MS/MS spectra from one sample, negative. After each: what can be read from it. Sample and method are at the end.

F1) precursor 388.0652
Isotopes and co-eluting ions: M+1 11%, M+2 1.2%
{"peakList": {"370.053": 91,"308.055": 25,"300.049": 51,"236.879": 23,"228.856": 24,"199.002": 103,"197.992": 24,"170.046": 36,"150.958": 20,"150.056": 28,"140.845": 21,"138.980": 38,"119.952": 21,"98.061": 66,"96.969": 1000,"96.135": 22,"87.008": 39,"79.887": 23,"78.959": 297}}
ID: [M-H]- of C11H20NO12P; best candidate, uncertain: 5-N-Acetyl-9-O-phospho-neuraminic acid, CC(=O)NC1C(O)CC(O)(C(=O)O)OC1C(O)C(O)COP(=O)(O)O. (p = 0.69). Eluted at 248 s. Energy setting: 35.
Fragment ions: 78.959 = O3P-; 96.969 = H2O4P-; 98.061 = C5H8NO-; 199.002 = C4H8O7P-; 300.049 = C8H15NO9P- (C3H4O3 lost); 370.053 = C11H17NO11P- (H2O lost)
Ranked candidates for C11H20NO12P [M-H]-: 0.69 5-N-Acetyl-9-O-phospho-neuraminic acid, CC(=O)NC1C(O)CC(O)(C(=O)O)OC1C(O)C(O)COP(=O)(O)O; 0.14 CC(=O)NC(C(O)CC(=O)C(=O)O)C(O)C(O)C(O)COP(=O)(O)O; 0.17 none of these

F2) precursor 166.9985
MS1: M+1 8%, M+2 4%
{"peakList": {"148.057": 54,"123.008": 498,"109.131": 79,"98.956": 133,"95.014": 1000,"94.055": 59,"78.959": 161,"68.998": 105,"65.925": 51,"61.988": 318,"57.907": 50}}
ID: Ion formula C7H3O5-; adduct and structure open. This scan alone may not settle the call. (p = 0.97). Eluted at 249 s. Energy setting: 35.
Fragment ions: 68.998 = C3HO2- (C4H2O3 lost); 95.014 = C5H3O2- (C2O3 lost)

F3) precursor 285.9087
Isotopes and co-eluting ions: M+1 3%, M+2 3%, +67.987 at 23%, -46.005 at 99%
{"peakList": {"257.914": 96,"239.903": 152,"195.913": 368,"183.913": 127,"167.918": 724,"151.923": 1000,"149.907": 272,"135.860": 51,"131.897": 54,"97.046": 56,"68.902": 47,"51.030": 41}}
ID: Reads as inorganic or metal-containing ion. (p = 0.80). Eluted at 249 s. Energy setting: 35.

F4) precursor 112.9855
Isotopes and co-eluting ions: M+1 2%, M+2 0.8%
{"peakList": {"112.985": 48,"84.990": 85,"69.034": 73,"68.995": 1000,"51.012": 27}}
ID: Likely Trifluoroacetic acid, O=C(O)C(F)(F)F (C2HF3O2, [M-H]-). Class: Carboxylic acids and derivatives. (p = 0.81). Eluted at 250 s. Energy setting: 35.
Fragment ions: 68.995 = CF3- (CO2 lost); 84.990 = CF3O- (CO lost); 112.985 = C2F3O2- precursor
Ranked candidates for C2HF3O2 [M-H]-: 0.81 Trifluoroacetic acid, O=C(O)C(F)(F)F; 0.19 none of these

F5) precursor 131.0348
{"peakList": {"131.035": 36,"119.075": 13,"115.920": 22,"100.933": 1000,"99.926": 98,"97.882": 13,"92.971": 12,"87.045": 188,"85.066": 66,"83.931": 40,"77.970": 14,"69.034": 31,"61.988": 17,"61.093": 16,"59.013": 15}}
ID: Ion formula C5H7O4-; adduct and structure open. This scan alone may not settle the call. Some main peaks are unassigned, so the spectrum may be mixed. The spectrum may be mixed. Eluted at 250 s. Energy setting: 35.

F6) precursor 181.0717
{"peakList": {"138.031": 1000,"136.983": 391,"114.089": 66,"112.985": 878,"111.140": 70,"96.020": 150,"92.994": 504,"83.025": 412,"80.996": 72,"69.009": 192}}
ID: Best ion formula, uncertain: C6H13O6-. This scan alone may not settle the call. Some main peaks are unassigned, so the spectrum may be mixed. The spectrum may be mixed. Eluted at 250 s. Energy setting: 35.

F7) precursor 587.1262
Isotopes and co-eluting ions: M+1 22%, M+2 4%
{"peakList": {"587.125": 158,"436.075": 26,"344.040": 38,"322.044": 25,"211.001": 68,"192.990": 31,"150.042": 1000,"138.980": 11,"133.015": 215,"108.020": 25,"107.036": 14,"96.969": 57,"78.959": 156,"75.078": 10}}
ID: [M-H]- of C19H25N8O12P; a weak lead is Nc1ccn(C2OC(COP(=O)(O)OC3C(CO)OC(n4cnc5c(=O)[nH]c(N)nc54)C3O)C(O)C2O)c(=O)n1 or something close to it. (p = 0.52). Eluted at 250 s. Energy setting: 35.
Fragment ions: 78.959 = O3P-; 96.969 = H2O4P-; 150.042 = C5H4N5O-; 211.001 = C5H8O7P-; 587.125 = C19H24N8O12P- precursor
Ranked candidates for C19H25N8O12P [M-H]-: 0.42 Nc1ccn(C2OC(COP(=O)(O)OC3C(CO)OC(n4cnc5c(=O)[nH]c(N)nc54)C3O)C(O)C2O)c(=O)n1; 0.24 Nc1ccn(C2OC(CO)C(OP(=O)(O)OCC3OC(n4cnc5c(=O)[nH]c(N)nc54)C(O)C3O)C2O)c(=O)n1; 0.08 N=c1ccn(C2OC(CO)C(O)C2OP(=O)(O)OCC2OC(n3cnc4c(O)nc(=N)[nH]c43)C(O)C2O)c(O)n1; 0.04 Nc1ccn(C2OC(COP(=O)(O)OC3C(O)C(CO)OC3n3cnc4c(=O)[nH]c(N)nc43)C(O)C2O)c(=O)n1; 0.04 Nc1ccn(C2OC(COP(=O)(O)OCC3OC(n4cnc5c(=O)[nH]c(N)nc54)C(O)C3O)C(O)C2O)c(=O)n1; 0.18 none of these

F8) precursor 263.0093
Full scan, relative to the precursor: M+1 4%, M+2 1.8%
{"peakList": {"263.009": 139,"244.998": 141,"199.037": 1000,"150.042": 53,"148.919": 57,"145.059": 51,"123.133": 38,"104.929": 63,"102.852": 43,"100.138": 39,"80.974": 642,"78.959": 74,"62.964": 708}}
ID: Best ion formula, uncertain: C5H13O8P2-. (p = 0.89). Eluted at 250 s. Energy setting: 35.
Fragment ions: 78.959 = O3P-; 80.974 = H2O3P-; 244.998 = C5H11O7P2- (H2O lost); 263.009 = C5H13O8P2- precursor

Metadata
Source: Homo sapiens
Instrument: Thermo Fusion Tribrid Orbitrap
This injection: material: colon biopsy; treatment: before FMT-AID; clinical group: ulcerative colitis; sample source: Biopsy; chromatography: Reversed phase; ACQUITY UPLC CSH C18 (100 x 1 mm, 1.7 um); factor: Pre-FMT
Data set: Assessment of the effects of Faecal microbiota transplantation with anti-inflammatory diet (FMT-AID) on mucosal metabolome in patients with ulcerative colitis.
